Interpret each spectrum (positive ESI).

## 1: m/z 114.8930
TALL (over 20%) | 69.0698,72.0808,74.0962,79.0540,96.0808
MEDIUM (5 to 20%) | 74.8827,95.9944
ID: No formula scored well. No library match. Observed at 7 s.

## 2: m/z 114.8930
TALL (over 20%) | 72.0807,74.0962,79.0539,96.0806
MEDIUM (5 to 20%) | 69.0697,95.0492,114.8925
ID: No formula scored well. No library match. Observed at 12 s.

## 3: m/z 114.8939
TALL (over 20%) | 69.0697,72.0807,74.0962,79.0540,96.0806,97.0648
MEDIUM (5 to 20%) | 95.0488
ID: No formula scored well. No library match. Observed at 15 s.

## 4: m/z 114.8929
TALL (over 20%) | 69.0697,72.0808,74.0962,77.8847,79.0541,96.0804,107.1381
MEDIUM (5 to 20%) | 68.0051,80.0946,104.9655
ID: No formula scored well. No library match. Observed at 17 s.

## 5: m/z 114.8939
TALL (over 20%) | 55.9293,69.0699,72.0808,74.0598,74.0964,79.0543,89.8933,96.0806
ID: No formula scored well. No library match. Observed at 21 s.

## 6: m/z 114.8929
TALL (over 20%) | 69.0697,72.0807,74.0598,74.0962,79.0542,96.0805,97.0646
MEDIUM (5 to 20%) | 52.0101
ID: No formula scored well. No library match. Observed at 22 s.

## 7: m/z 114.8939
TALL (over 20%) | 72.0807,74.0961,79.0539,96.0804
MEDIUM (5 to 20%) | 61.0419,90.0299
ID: No formula scored well. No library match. Observed at 26 s.

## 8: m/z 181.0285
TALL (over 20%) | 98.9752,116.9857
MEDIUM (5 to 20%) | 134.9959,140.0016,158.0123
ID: Reads as calcium adduct ion (CaC6H9N2O2+). (p = 0.89). Observed at 27 s.

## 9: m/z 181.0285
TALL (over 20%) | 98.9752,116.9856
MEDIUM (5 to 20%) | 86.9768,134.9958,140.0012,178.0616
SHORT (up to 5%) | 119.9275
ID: Likely inorganic or metal-containing ion. (p = 0.80). Observed at 33 s.

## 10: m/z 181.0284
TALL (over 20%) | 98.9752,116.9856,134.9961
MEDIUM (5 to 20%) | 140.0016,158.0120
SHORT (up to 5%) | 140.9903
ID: Reads as calcium adduct ion (CaC6H9N2O2+). (p = 0.89). Observed at 38 s.

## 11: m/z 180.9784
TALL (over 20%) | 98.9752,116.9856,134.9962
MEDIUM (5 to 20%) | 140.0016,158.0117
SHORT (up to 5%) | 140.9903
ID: Likely inorganic or metal-containing ion. (p = 0.80). Observed at 40 s.

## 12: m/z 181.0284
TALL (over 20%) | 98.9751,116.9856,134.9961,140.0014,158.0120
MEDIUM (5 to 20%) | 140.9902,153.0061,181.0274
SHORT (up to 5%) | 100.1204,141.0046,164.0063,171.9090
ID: Reads as calcium adduct ion (CaC6H9N2O2+). (p = 0.89). Observed at 43 s.

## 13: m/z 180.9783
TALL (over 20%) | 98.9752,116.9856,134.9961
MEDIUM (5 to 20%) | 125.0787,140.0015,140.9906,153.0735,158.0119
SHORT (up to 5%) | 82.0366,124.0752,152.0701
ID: Likely inorganic or metal-containing ion. (p = 0.80). Observed at 45 s.

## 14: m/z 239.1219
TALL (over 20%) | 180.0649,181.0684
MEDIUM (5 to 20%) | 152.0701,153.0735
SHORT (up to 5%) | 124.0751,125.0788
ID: Formula candidates: C12H19N2OS+ 0.14. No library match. Observed at 47 s.

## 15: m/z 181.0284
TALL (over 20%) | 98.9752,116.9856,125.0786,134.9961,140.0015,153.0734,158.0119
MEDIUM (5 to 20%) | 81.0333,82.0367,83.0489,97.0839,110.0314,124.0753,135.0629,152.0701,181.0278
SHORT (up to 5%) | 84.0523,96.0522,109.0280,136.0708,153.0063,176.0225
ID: Reads as calcium adduct ion (CaC6H9N2O2+). A better scan would help confirm this. (p = 0.88). Observed at 48 s.

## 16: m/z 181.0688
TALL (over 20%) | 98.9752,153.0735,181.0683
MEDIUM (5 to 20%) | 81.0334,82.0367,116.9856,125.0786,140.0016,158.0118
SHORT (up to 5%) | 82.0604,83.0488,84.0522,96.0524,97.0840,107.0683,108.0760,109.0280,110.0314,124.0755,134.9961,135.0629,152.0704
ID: Composition C9H10NO3+; not identified further. The selected precursor is its M+1 isotope peak. Observed at 50 s.

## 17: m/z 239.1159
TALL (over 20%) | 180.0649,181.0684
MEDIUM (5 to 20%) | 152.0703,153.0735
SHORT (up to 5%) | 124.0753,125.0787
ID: Ion formula probably C13H16N2NaO+. This ion alone may not settle the call. Much of the strong signal is not assigned to this ion. Observed at 51 s.

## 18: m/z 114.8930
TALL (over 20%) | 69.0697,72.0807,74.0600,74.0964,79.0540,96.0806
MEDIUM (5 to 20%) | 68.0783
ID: No formula scored well. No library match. Observed at 51 s.

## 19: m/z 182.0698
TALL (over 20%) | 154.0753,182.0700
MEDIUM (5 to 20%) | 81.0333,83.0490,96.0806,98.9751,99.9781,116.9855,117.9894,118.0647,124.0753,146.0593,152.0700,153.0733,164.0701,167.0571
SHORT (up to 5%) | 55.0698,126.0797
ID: Losses from the precursor: CO to 154.0753. Low-mass fragments fit 152.0700 C8H10NO2+, 124.0753 C7H10NO+, 118.0647 C8H8N+. No formula scored well. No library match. Observed at 51 s.

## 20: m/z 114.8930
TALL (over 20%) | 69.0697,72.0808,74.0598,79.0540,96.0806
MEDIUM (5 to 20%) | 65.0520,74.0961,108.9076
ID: No formula scored well. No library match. Observed at 56 s.

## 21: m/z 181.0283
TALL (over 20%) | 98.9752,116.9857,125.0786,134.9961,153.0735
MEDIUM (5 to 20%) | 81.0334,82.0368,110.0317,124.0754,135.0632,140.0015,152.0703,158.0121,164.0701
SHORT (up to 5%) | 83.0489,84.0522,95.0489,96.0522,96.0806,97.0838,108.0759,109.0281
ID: Reads as calcium adduct ion (CaC6H9N2O2+). A better scan would help confirm this. (p = 0.88). Observed at 59 s.

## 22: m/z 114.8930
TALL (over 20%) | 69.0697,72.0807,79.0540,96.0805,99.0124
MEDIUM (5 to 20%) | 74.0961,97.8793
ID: No formula scored well. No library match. Observed at 61 s.

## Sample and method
Acquired on: Thermo Fusion
This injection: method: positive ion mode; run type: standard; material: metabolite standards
Study: THSTI Mass Spectral Library for Metabolomics
